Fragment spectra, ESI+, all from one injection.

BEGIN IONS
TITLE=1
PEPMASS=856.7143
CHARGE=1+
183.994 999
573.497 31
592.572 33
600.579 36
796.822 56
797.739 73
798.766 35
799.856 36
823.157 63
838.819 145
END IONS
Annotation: Ion formula probably C50H99NO7P+. A better scan would help confirm this. Eluted at 4628 s.

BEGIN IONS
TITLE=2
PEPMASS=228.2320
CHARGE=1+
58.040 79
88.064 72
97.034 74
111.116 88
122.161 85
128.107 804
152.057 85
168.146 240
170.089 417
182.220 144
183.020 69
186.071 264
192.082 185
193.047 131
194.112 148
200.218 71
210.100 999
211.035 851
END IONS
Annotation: Main product ions: 128.107 C7H14NO+, 111.116 C8H15+. Ion formula probably C14H30NO+. Eluted at 4631 s.

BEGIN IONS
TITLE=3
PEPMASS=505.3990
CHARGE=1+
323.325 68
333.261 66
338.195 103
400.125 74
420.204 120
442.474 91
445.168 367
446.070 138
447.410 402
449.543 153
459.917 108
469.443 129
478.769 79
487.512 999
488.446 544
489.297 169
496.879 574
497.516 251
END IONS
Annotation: Ion formula probably C30H53N2O4+. A better scan would help confirm this. Eluted at 4634 s.

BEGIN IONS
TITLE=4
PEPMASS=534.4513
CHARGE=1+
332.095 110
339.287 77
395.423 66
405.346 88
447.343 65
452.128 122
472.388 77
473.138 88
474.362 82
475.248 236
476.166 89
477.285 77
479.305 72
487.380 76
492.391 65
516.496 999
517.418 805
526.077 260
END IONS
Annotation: Ion formula probably C33H60NO4+. Eluted at 4640 s.

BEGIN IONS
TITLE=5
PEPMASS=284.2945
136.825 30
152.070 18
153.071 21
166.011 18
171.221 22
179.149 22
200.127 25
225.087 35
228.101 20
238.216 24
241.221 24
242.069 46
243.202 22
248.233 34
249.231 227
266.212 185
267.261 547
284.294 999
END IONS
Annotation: Ion formula probably C18H38NO+. Eluted at 4641 s.

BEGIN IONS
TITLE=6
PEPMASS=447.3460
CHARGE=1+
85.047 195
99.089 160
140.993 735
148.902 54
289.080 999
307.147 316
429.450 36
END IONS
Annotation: Ion formula probably C28H47O4+. A better scan would help confirm this. Much of the strong signal is not assigned to this ion. Eluted at 4643 s.

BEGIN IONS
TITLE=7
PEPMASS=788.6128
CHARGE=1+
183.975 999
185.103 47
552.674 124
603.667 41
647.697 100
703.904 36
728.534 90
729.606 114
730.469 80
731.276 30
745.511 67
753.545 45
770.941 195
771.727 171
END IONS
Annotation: Ion formula probably C44H87NO8P+. A better scan would help confirm this. Eluted at 4647 s.

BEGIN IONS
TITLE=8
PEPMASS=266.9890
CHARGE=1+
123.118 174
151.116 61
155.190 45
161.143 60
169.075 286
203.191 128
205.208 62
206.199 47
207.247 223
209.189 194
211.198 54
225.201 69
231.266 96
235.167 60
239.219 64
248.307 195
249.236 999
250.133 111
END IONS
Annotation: Likely inorganic or metal-containing ion. A better scan would help confirm this. Eluted at 4653 s.

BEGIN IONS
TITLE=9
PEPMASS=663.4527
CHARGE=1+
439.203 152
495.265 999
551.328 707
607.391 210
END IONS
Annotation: Fragments: 551.328 C34H48O4P+, 495.265 C30H40O4P+. Tentatively Tris(2,4-di-tert-butylphenyl)phosphate, CC(C)(C)c1ccc(OP(=O)(Oc2ccc(C(C)(C)C)cc2C(C)(C)C)Oc2ccc(C(C)(C)C)cc2C(C)(C)C)c(C(C)(C)C)c1 (C42H63O4P, [M+H]+). Class: Organic phosphoric acids and derivatives. Eluted at 4653 s.
Candidates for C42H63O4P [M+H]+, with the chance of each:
Tris(2,4-di-tert-butylphenyl)phosphate, CC(C)(C)c1ccc(OP(=O)(Oc2ccc(C(C)(C)C)cc2C(C)(C)C)Oc2ccc(C(C)(C)C)cc2C(C)(C)C)c(C(C)(C)C)c1 (0.54)
tris(3,5-ditert-butylphenyl) phosphate, CC(C)(C)c1cc(OP(=O)(Oc2cc(C(C)(C)C)cc(C(C)(C)C)c2)Oc2cc(C(C)(C)C)cc(C(C)(C)C)c2)cc(C(C)(C)C)c1 (0.04)
not listed (0.42)

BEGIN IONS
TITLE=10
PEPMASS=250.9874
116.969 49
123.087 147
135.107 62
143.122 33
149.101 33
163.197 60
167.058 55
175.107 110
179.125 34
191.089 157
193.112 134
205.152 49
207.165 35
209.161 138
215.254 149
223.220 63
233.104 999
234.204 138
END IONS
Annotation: Likely inorganic or metal-containing ion. A better scan would help confirm this. Eluted at 4661 s.

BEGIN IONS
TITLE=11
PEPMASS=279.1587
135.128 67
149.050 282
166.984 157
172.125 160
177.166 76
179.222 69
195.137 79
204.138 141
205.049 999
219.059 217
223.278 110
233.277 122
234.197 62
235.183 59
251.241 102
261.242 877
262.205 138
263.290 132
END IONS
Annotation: The ion is C16H23O4+. A better scan would help confirm this. Much of the strong signal is not assigned to this ion. Eluted at 4664 s.

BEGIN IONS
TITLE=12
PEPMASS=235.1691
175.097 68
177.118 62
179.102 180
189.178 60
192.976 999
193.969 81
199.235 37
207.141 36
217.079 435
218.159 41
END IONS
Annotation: Ion formula probably C15H23O2+. A better scan would help confirm this. Much of the strong signal is not assigned to this ion. Eluted at 4666 s.

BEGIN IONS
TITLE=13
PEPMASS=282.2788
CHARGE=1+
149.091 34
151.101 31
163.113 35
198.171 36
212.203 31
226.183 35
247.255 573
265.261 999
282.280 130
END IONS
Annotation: Ion formula probably C18H36NO+. Much of the strong signal is not assigned to this ion. Eluted at 4670 s.

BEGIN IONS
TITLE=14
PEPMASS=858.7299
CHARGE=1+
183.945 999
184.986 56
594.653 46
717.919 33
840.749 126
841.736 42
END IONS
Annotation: Ion formula probably C50H101NO7P+. This ion alone may not settle the call. Much of the strong signal is not assigned to this ion. Eluted at 4673 s.

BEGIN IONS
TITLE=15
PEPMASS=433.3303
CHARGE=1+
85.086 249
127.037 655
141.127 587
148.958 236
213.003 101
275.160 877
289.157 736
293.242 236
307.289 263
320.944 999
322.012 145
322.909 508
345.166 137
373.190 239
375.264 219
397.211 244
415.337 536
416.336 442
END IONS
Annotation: Ion formula probably C27H45O4+. Much of the strong signal is not assigned to this ion. Eluted at 4676 s.

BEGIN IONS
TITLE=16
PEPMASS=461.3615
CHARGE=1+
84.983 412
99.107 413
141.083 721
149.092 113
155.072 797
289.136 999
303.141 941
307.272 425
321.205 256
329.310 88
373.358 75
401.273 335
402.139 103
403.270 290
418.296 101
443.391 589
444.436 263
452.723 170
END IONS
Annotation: Ion formula probably C29H49O4+. A better scan would help confirm this. Much of the strong signal is not assigned to this ion. Eluted at 4680 s.

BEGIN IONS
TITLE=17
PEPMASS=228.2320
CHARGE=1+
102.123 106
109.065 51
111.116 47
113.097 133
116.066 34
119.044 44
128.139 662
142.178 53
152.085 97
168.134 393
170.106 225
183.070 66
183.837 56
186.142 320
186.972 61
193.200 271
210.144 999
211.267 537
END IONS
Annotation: Small ions: 113.097 C7H13O+. Eluted at 4690 s.

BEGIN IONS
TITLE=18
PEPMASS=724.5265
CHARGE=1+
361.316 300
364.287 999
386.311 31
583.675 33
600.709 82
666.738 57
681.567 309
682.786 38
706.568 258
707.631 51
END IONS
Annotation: The ion is C41H75NO7P+. A better scan would help confirm this. Eluted at 4693 s.

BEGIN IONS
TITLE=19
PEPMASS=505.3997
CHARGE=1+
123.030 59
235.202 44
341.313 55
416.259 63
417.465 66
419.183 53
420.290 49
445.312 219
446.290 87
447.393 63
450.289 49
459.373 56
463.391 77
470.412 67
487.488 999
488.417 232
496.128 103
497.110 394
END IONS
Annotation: Ion formula probably C30H53N2O4+. A better scan would help confirm this. Much of the strong signal is not assigned to this ion. Eluted at 4697 s.

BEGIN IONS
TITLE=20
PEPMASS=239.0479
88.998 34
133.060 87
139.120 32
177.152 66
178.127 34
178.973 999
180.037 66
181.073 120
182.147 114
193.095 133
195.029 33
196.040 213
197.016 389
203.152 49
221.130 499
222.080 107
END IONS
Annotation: Likely inorganic or metal-containing ion. A better scan would help confirm this. Eluted at 4698 s.

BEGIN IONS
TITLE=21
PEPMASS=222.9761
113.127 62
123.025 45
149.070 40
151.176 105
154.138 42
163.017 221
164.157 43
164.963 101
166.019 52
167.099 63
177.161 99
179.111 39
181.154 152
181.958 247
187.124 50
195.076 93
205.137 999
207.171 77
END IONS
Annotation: Likely inorganic or metal-containing ion. A better scan would help confirm this. Eluted at 4702 s.

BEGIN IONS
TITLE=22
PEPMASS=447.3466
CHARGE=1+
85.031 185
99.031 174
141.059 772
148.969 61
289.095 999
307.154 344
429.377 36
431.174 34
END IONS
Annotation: Ion formula probably C28H47O4+. A better scan would help confirm this. Much of the strong signal is not assigned to this ion. Eluted at 4704 s.

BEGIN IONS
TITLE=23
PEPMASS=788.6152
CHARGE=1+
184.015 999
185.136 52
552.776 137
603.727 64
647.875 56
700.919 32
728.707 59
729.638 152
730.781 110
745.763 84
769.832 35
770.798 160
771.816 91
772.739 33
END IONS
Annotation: Likely the lipid PC 36:1 (C44H86NO8P, [M+H]+). Eluted at 4709 s.

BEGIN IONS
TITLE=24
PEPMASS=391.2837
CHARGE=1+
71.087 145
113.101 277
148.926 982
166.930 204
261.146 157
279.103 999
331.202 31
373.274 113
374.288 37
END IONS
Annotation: Ion formula probably C24H39O4+. Much of the strong signal is not assigned to this ion. Eluted at 4713 s.

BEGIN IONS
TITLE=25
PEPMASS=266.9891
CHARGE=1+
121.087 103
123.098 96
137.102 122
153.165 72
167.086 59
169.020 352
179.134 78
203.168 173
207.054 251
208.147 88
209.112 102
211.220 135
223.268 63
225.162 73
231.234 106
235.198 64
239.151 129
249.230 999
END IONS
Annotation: Likely inorganic or metal-containing ion. A better scan would help confirm this. Eluted at 4714 s.

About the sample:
Source: Homo sapiens
Instrument: LTQ Orbitrap Velos
Study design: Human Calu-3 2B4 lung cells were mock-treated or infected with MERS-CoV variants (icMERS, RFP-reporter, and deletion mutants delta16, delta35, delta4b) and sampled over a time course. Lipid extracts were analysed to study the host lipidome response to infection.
Sample metadata: time: 7 hours; treatment: icMERS-CoV infection; material: Calu-3 2B4 cells; method: lipidomics, positive mode
Dataset: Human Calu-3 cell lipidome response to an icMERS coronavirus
